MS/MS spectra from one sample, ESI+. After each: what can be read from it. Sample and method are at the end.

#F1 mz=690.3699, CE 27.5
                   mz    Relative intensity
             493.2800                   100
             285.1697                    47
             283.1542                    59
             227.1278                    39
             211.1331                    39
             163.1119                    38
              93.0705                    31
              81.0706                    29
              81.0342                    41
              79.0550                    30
Tentatively the lipid MGDG 24:5;O4 (C33H52O14, [M+NH4]+). (p = 0.52).
Peak formulas, by exact mass: m/z 493.2800 C27H41O8+ | m/z 285.1697 C15H25O5+ | m/z 283.1542 C15H23O5+ | m/z 227.1278 C12H19O4+ | m/z 211.1331 C12H19O3+ | m/z 163.1119 C11H15O+ | m/z 93.0705 C7H9+ | m/z 81.0706 C6H9+ | m/z 81.0342 C5H5O+ | m/z 79.0550 C6H7+

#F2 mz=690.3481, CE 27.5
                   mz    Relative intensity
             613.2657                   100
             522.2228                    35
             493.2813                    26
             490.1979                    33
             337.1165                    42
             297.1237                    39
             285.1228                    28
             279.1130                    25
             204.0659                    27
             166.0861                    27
No formula scored well. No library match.

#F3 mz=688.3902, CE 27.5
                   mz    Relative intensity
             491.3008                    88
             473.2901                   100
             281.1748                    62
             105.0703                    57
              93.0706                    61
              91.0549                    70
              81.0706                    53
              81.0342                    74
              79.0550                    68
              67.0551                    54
Ion C34H58NO13+, likely [M+NH4]+ of C34H54O13; structure open. (p = 0.88).
Peak formulas, by exact mass: m/z 491.3008 C28H43O7+ | m/z 281.1748 C16H25O4+ | m/z 105.0703 C8H9+ | m/z 93.0706 C7H9+ | m/z 91.0549 C7H7+ | m/z 81.0706 C6H9+ | m/z 81.0342 C5H5O+ | m/z 79.0550 C6H7+ | m/z 67.0551 C5H7+

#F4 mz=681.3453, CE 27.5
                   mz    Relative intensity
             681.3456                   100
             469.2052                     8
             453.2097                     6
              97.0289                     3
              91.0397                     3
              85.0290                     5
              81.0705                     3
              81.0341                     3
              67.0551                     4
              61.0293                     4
Ion C33H54NaO13+, likely [M+Na]+ of C33H54O13; structure open. (p = 0.79).
Peak formulas, by exact mass: m/z 681.3456 C33H54NaO13+ (precursor) | m/z 469.2052 C21H34NaO10+ | m/z 453.2097 C21H34NaO9+ | m/z 97.0289 C5H5O2+ | m/z 91.0397 C3H7O3+ | m/z 85.0290 C4H5O2+ | m/z 81.0705 C6H9+ | m/z 81.0341 C5H5O+ | m/z 67.0551 C5H7+ | m/z 61.0293 C2H5O2+

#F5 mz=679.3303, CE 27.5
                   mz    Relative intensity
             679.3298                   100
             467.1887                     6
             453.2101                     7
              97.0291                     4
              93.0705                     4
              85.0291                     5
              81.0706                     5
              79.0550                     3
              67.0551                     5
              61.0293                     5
Low-mass fragments fit 93.0705 C7H9+. No formula scored well. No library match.

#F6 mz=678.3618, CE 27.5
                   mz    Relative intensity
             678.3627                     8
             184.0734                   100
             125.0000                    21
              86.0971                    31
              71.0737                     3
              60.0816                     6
Tentative composition C32H57NO12P+. (p = 0.66).
Peak formulas, by exact mass: m/z 678.3627 C32H57NO12P+ (precursor) | m/z 184.0734 C5H15NO4P+ | m/z 125.0000 C2H6O4P+ | m/z 86.0971 C5H12N+ | m/z 60.0816 C3H10N+

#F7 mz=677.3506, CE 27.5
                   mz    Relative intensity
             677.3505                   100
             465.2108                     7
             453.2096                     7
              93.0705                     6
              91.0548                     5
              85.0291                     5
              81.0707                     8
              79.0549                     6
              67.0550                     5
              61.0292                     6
Tentative composition C34H54NaO12+. (p = 0.63).
Peak formulas, by exact mass: m/z 677.3505 C34H54NaO12+ (precursor) | m/z 465.2108 C22H34NaO9+ | m/z 453.2096 C21H34NaO9+ | m/z 93.0705 C7H9+ | m/z 91.0548 C7H7+ | m/z 85.0291 C4H5O2+ | m/z 81.0707 C6H9+ | m/z 79.0549 C6H7+ | m/z 67.0550 C5H7+ | m/z 61.0292 C2H5O2+

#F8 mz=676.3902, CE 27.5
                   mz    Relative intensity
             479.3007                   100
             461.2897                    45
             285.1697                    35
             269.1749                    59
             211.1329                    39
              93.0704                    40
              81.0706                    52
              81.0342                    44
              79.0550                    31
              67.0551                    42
Ion C33H58NO13+, likely [M+NH4]+ of C33H54O13; structure open. (p = 0.83).
Peak formulas, by exact mass: m/z 479.3007 C27H43O7+ | m/z 285.1697 C15H25O5+ | m/z 269.1749 C15H25O4+ | m/z 211.1329 C12H19O3+ | m/z 93.0704 C7H9+ | m/z 81.0706 C6H9+ | m/z 81.0342 C5H5O+ | m/z 79.0550 C6H7+ | m/z 67.0551 C5H7+

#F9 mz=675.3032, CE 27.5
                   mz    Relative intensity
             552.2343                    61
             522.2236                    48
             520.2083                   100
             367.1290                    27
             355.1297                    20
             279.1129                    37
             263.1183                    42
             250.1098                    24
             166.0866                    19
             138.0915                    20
Low-mass fragments fit 166.0866 C9H12NO2+, 138.0915 C8H12NO+. No formula scored well. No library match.

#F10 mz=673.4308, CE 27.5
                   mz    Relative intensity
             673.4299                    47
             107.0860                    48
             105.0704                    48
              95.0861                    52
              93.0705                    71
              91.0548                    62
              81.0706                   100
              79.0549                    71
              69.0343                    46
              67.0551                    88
Low-mass fragments fit 107.0860 C8H11+, 105.0704 C8H9+, 95.0861 C7H11+, 93.0705 C7H9+, 91.0548 C7H7+. No formula scored well. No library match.

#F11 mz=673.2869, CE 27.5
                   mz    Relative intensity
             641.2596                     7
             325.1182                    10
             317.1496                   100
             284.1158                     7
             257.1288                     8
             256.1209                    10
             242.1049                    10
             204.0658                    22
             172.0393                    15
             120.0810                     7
Low-mass fragments fit 120.0810 C8H10N+. No formula scored well. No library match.

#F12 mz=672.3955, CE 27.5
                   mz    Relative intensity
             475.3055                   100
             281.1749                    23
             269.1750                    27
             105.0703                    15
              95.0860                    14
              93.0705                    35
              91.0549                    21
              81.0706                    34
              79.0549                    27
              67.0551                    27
Ion C34H58NO12+, likely [M+NH4]+ of C34H54O12; structure open. (p = 0.87).
Peak formulas, by exact mass: m/z 475.3055 C28H43O6+ | m/z 281.1749 C16H25O4+ | m/z 269.1750 C15H25O4+ | m/z 105.0703 C8H9+ | m/z 95.0860 C7H11+ | m/z 93.0705 C7H9+ | m/z 91.0549 C7H7+ | m/z 81.0706 C6H9+ | m/z 79.0549 C6H7+ | m/z 67.0551 C5H7+

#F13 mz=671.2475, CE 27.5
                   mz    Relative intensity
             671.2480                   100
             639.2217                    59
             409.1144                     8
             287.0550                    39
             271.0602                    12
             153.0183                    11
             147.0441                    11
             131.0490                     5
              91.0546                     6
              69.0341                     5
Losses from the precursor: CH4O to 639.2217. Low-mass fragments fit 131.0490 C9H7O+, 91.0546 C7H7+, 69.0341 C4H5O+. No formula scored well. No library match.

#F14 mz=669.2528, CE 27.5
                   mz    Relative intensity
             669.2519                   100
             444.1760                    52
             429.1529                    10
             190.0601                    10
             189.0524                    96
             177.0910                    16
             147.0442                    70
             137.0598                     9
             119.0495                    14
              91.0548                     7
Low-mass fragments fit 137.0598 C8H9O2+, 91.0548 C7H7+. Formula candidates: C33H42NaO13+ (97% of fragment height). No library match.

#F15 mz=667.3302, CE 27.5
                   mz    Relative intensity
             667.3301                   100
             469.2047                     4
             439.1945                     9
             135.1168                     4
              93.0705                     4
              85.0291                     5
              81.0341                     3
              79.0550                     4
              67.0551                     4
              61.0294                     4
Tentative composition C32H52NaO13+. (p = 0.59).
Peak formulas, by exact mass: m/z 667.3301 C32H52NaO13+ (precursor) | m/z 469.2047 C21H34NaO10+ | m/z 439.1945 C20H32NaO9+ | m/z 135.1168 C10H15+ | m/z 93.0705 C7H9+ | m/z 85.0291 C4H5O2+ | m/z 81.0341 C5H5O+ | m/z 79.0550 C6H7+ | m/z 67.0551 C5H7+ | m/z 61.0294 C2H5O2+

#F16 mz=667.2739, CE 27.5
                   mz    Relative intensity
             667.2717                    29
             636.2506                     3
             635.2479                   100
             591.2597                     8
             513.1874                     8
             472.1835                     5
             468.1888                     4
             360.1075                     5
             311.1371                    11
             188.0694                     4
Ion C35H40N4NaO8+, likely [M+Na]+ of C35H40N4O8; structure open. (p = 0.91).
Structure candidates for C35H40N4O8 [M+Na]+, most likely first: C=CC1=C(C)C(Cc2[nH]c(C3c4[nH]c(Cc5[nH]c(C=O)c(C)c5CCO)c(C)c4C(=O)C3C(=O)OC)c(CCC(=O)O)c2C)NC1=O, p=0.25 | other, p=0.75
Peak formulas, by exact mass: m/z 667.2717 C35H40N4NaO8+ (precursor) | m/z 635.2479 C34H36N4NaO7+ | m/z 360.1075 C18H18NO7+ | m/z 311.1371 C16H20N2NaO3+

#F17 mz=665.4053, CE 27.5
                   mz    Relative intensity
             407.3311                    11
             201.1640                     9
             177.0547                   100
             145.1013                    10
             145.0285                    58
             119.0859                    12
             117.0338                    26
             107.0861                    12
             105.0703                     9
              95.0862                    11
Ion C40H57O8+, likely [M+H]+ of C40H56O8; structure open. (p = 0.98).
Structure candidates for C40H56O8 [M+H]+, most likely first: 3-O-trans-Feruloyleuscaphic acid, COc1cc(C=CC(=O)OC2C(O)CC3(C)C(CCC4(C)C3CC=C3C5C(C(=O)O)(CCC(C)C5(C)O)CCC34C)C2(C)C)ccc1O, p=0.14 | COc1cc(C=CC(=O)OCC2(C)C(O)C(O)CC3(C)C2CCC2(C)C3CC=C3C4CC(C)(C)CCC4(C(=O)O)CCC32C)ccc1O (in silico), p=0.03 | other, p=0.83
Peak formulas, by exact mass: m/z 407.3311 C29H43O+ | m/z 201.1640 C15H21+ | m/z 177.0547 C10H9O3+ | m/z 145.1013 C11H13+ | m/z 145.0285 C9H5O2+ | m/z 119.0859 C9H11+ | m/z 117.0338 C8H5O+ | m/z 107.0861 C8H11+ | m/z 105.0703 C8H9+ | m/z 95.0862 C7H11+

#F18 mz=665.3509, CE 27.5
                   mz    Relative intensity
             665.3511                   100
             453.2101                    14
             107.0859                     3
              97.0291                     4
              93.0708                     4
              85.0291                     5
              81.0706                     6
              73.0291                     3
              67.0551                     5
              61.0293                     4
Ion C33H54NaO12+, likely [M+Na]+ of C33H54O12; structure open. (p = 0.78).
Peak formulas, by exact mass: m/z 665.3511 C33H54NaO12+ (precursor) | m/z 453.2101 C21H34NaO9+ | m/z 107.0859 C8H11+ | m/z 97.0291 C5H5O2+ | m/z 93.0708 C7H9+ | m/z 85.0291 C4H5O2+ | m/z 81.0706 C6H9+ | m/z 73.0291 C3H5O2+ | m/z 67.0551 C5H7+ | m/z 61.0293 C2H5O2+

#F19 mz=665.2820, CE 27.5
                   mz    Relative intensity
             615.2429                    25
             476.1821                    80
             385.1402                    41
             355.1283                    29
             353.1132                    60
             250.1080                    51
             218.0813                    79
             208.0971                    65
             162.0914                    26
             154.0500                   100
Low-mass fragments fit 154.0500 C7H8NO3+. No formula scored well. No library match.

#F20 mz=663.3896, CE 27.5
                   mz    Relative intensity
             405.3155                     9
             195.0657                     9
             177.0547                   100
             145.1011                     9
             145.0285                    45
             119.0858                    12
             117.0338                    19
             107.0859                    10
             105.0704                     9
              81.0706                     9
Ion C40H55O8+, likely [M+H]+ of C40H54O8; structure open. (p = 0.83).
Peak formulas, by exact mass: m/z 405.3155 C29H41O+ | m/z 195.0657 C10H11O4+ | m/z 177.0547 C10H9O3+ | m/z 145.1011 C11H13+ | m/z 145.0285 C9H5O2+ | m/z 119.0858 C9H11+ | m/z 117.0338 C8H5O+ | m/z 107.0859 C8H11+ | m/z 105.0704 C8H9+ | m/z 81.0706 C6H9+

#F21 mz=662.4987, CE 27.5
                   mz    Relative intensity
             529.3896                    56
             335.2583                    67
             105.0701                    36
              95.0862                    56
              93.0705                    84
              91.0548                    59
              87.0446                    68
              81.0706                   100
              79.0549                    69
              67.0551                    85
Tentative composition C39H68NO7+. (p = 0.59).
Peak formulas, by exact mass: m/z 529.3896 C33H53O5+ | m/z 335.2583 C21H35O3+ | m/z 105.0701 C8H9+ | m/z 95.0862 C7H11+ | m/z 93.0705 C7H9+ | m/z 91.0548 C7H7+ | m/z 87.0446 C4H7O2+ | m/z 81.0706 C6H9+ | m/z 79.0549 C6H7+ | m/z 67.0551 C5H7+

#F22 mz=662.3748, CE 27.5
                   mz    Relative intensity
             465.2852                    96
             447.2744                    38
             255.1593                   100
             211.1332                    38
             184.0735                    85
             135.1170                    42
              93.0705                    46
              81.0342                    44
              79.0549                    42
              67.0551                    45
Low-mass fragments fit 135.1170 C10H15+, 93.0705 C7H9+. No formula scored well. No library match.

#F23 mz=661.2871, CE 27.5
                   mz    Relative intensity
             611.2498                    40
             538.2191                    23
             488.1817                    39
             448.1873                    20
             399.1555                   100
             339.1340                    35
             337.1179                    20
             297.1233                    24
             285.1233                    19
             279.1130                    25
Tentative composition C35H41N4O9+. (p = 0.59).
Peak formulas, by exact mass: m/z 611.2498 C34H35N4O7+ | m/z 538.2191 C28H32N3O8+ | m/z 488.1817 C27H26N3O6+ | m/z 448.1873 C25H26N3O5+ | m/z 399.1555 C21H23N2O6+ | m/z 339.1340 C19H19N2O4+ | m/z 337.1179 C19H17N2O4+ | m/z 297.1233 C17H17N2O3+ | m/z 285.1233 C16H17N2O3+ | m/z 279.1130 C17H15N2O2+

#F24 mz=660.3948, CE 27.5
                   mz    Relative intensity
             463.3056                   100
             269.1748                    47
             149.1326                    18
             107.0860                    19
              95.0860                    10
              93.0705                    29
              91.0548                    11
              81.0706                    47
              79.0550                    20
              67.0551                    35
Ion C33H58NO12+, likely [M+NH4]+ of C33H54O12; structure open. (p = 0.81).
Peak formulas, by exact mass: m/z 463.3056 C27H43O6+ | m/z 269.1748 C15H25O4+ | m/z 149.1326 C11H17+ | m/z 107.0860 C8H11+ | m/z 95.0860 C7H11+ | m/z 93.0705 C7H9+ | m/z 91.0548 C7H7+ | m/z 81.0706 C6H9+ | m/z 79.0550 C6H7+ | m/z 67.0551 C5H7+

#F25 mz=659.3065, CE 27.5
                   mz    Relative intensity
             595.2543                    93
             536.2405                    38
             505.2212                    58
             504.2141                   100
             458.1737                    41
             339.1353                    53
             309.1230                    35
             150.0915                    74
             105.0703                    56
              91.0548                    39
Low-mass fragments fit 150.0915 C9H12NO+, 105.0703 C8H9+, 91.0548 C7H7+. No formula scored well. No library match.

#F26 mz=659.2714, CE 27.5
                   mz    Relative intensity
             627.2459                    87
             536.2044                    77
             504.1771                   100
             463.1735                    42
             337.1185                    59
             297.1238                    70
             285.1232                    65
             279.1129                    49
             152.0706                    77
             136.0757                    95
Losses from the precursor: CH4O to 627.2459. Low-mass fragments fit 152.0706 C8H10NO2+, 136.0757 C8H10NO+. Formula candidates: C35H39N4O9+ (96% of fragment height). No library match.

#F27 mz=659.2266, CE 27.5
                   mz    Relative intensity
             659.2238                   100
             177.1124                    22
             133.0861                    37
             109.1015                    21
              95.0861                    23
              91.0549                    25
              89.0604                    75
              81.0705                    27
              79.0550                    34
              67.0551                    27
Low-mass fragments fit 133.0861 C6H13O3+, 109.1015 C8H13+, 95.0861 C7H11+. No formula scored well. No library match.

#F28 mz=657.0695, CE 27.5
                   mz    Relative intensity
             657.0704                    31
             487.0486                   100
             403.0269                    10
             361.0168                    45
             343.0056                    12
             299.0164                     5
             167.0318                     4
[M+Na]+ of C27H22O18; probably Corilagin, O=C(OC1OC2COC(=O)c3cc(O)c(O)c(O)c3-c3c(cc(O)c(O)c3O)C(=O)OC(C2O)C1O)c1cc(O)c(O)c(O)c1 or a near isomer. (p = 0.79).
Structure candidates for C27H22O18 [M+Na]+, most likely first: Corilagin, O=C(OC1OC2COC(=O)c3cc(O)c(O)c(O)c3-c3c(cc(O)c(O)c3O)C(=O)OC(C2O)C1O)c1cc(O)c(O)c(O)c1, p=0.38 | Strictinin, O=C(OC1OC2COC(=O)c3cc(O)c(O)c(O)c3-c3c(cc(O)c(O)c3O)C(=O)OC2C(O)C1O)c1cc(O)c(O)c(O)c1, p=0.10 | O=C(OC(C(=O)CO)C1OC(=O)c2cc(O)c(O)c(O)c2-c2c(cc(O)c(O)c2O)C(=O)OCC1O)c1cc(O)c(O)c(O)c1, p=0.04 | Hippomannin A, O=CC(OC(=O)c1cc(O)c(O)c(O)c1)C(O)C1OC(=O)c2cc(O)c(O)c(O)c2-c2c(cc(O)c(O)c2O)C(=O)OCC1O, p=0.03 | other, p=0.45
Peak formulas, by exact mass: m/z 657.0704 C27H22NaO18+ (precursor) | m/z 487.0486 C20H16NaO13+ | m/z 403.0269 C16H12NaO11+ | m/z 361.0168 C14H10NaO10+ | m/z 299.0164 C13H8NaO7+ | m/z 167.0318 C6H8NaO4+

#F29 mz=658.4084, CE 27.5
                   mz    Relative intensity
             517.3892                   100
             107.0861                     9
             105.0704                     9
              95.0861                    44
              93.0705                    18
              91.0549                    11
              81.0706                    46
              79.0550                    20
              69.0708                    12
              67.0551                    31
Tentative composition C34H61NO9P+. (p = 0.55).
Peak formulas, by exact mass: m/z 517.3892 C32H53O5+ | m/z 107.0861 C8H11+ | m/z 105.0704 C8H9+ | m/z 95.0861 C7H11+ | m/z 93.0705 C7H9+ | m/z 91.0549 C7H7+ | m/z 81.0706 C6H9+ | m/z 79.0550 C6H7+ | m/z 69.0708 C5H9+ | m/z 67.0551 C5H7+

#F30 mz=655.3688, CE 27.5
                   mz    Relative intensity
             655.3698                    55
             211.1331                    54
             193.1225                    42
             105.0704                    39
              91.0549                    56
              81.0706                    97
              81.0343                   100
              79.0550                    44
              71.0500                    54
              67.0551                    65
Low-mass fragments fit 105.0704 C8H9+. No formula scored well. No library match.

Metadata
Species named by the depositors: Punica granatum
MS platform: Q Exactive
Study: Reference metabolome of Punica granatum, several tissues, redundant spectra removed
